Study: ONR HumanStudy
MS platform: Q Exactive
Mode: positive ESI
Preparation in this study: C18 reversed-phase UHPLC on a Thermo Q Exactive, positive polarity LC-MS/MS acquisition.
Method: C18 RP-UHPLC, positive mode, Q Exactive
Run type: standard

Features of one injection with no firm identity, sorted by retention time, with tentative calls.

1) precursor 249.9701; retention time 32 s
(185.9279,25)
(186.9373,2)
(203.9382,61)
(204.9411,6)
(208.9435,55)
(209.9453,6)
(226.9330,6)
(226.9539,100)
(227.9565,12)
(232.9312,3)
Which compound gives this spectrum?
Reads as inorganic or metal-containing ion.

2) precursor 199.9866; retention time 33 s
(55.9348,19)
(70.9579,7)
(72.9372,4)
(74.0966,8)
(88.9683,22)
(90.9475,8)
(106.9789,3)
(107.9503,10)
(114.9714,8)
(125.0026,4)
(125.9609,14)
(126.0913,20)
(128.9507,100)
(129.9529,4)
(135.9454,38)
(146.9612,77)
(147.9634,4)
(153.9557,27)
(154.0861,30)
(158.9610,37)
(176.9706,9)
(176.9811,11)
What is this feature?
Reads as inorganic or metal-containing ion.

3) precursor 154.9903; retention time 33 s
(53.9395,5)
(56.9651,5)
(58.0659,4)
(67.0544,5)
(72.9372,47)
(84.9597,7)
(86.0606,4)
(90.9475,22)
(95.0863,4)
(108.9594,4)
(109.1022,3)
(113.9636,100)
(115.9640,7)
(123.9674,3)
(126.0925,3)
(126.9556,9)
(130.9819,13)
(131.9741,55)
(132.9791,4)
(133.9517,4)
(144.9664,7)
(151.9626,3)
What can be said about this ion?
Reads as inorganic or metal-containing ion.

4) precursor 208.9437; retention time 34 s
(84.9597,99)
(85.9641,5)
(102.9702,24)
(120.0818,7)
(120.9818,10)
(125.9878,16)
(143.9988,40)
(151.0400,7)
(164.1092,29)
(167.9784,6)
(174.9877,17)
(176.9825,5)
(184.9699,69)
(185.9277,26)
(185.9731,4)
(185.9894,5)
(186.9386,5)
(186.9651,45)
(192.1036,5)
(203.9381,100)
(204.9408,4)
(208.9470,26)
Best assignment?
Reads as inorganic or metal-containing ion.

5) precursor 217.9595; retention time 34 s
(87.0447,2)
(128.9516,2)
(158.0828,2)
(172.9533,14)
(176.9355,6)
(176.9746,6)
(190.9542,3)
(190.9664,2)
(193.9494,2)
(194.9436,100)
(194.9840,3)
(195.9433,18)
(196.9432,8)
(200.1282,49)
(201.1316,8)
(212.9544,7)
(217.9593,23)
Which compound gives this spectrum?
Reads as inorganic or metal-containing ion.

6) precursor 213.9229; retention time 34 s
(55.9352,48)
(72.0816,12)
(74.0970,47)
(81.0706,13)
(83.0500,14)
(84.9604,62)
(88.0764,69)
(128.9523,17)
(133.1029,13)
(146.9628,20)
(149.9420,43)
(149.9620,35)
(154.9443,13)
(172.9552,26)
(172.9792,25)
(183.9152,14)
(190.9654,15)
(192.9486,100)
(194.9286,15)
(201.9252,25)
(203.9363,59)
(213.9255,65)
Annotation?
Reads as inorganic or metal-containing ion.

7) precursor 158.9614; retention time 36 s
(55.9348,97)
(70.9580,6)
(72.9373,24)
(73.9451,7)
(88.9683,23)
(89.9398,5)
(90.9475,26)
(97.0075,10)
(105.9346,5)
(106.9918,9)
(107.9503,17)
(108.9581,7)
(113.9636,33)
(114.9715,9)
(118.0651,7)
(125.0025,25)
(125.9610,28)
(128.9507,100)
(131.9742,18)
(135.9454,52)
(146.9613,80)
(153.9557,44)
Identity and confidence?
Reads as inorganic or metal-containing ion.

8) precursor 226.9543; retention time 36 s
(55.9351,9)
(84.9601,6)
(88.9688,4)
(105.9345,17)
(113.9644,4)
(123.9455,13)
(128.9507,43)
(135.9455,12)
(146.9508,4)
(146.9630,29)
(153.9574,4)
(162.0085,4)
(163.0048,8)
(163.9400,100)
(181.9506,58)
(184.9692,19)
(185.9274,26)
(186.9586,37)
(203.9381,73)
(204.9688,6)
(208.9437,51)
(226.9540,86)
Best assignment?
Reads as inorganic or metal-containing ion.
